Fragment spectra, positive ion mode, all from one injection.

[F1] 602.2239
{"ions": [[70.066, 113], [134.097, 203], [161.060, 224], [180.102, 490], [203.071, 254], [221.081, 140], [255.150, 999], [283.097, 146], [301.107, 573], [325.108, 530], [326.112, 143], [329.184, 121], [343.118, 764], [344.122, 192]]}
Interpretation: Low-mass fragments fit 134.097 C9H12N+, 70.066 C4H8N+.

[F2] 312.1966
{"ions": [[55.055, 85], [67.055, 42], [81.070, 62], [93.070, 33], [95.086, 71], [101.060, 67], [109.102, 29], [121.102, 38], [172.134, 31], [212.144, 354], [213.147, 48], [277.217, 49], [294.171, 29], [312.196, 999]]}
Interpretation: Best ion formula, uncertain: C20H26NO2+. Confidence 0.54.
Peak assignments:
55.055 = C4H7+
67.055 = C5H7+
81.070 = C6H9+
93.070 = C7H9+
95.086 = C7H11+
101.060 = C5H9O2+
109.102 = C8H13+
121.102 = C9H13+
172.134 = C9H18NO2+
212.144 = C15H18N+
312.196 = precursor

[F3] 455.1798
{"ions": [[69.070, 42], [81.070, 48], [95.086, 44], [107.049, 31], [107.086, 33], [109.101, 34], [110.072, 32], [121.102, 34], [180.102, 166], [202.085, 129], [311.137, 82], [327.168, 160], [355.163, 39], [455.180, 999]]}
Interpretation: Likely formula C22H28N2O7 ([M+Na]+, ion C22H28N2NaO7+). Confidence 0.81.
Peak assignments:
69.070 = C5H9+
81.070 = C6H9+
95.086 = C7H11+
107.049 = C7H7O+
107.086 = C8H11+
109.101 = C8H13+
121.102 = C9H13+
180.102 = C10H14NO2+
202.085 = C10H13NNaO2+
311.137 = C16H20N2NaO3+
327.168 = C17H24N2NaO3+
355.163 = C18H24N2NaO4+
455.180 = precursor

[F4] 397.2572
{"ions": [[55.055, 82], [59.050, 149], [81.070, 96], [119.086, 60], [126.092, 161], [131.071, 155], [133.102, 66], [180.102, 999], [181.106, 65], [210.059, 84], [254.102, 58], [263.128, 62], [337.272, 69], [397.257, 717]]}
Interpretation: Low-mass fragments fit 133.102 C10H13+, 131.071 C6H11O3+, 126.092 C7H12NO+, 119.086 C9H11+, 81.070 C6H9+, 59.050 C3H7O+, 55.055 C4H7+.

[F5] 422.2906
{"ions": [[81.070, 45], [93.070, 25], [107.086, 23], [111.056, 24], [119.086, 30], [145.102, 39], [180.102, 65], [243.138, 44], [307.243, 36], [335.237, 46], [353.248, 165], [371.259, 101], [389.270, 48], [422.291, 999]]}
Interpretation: Ranked ion formulas (unconfirmed): C24H40NO5+, score 0.82. Assuming C24H40NO5+: assigned ions: 307.243 C23H31+, 180.102 C10H14NO2+, 145.102 C11H13+, 119.086 C9H11+, 107.086 C8H11+, 93.070 C7H9+, 81.070 C6H9+.

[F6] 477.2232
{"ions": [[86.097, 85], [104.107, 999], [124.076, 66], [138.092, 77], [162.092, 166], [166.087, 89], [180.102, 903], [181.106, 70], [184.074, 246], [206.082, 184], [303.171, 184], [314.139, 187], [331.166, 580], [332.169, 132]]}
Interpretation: Ranked ion formulas (unconfirmed): C24H33N2O8+, score 0.13. Precursor loses C6H10O4 to 331.166. Low-mass fragments fit 166.087 C9H12NO2+, 138.092 C8H12NO+, 124.076 C7H10NO+, 104.107 C5H14NO+, 86.097 C5H12N+.

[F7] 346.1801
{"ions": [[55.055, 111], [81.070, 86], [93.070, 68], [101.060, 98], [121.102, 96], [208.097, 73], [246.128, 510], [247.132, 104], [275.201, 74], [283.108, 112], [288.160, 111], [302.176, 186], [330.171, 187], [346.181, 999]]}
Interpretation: Low-mass fragments fit 121.102 C9H13+, 101.060 C5H9O2+, 93.070 C7H9+, 81.070 C6H9+, 55.055 C4H7+.

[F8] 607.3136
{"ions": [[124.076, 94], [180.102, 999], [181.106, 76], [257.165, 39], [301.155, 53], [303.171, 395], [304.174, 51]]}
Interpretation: Best ion formula, uncertain: C33H43N4O7+. Likely class: Tetrapyrroles and derivatives. Confidence 0.82.
Peak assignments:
124.076 = C7H10NO+
180.102 = C10H14NO2+
301.155 = C17H21N2O3+
303.171 = C17H23N2O3+
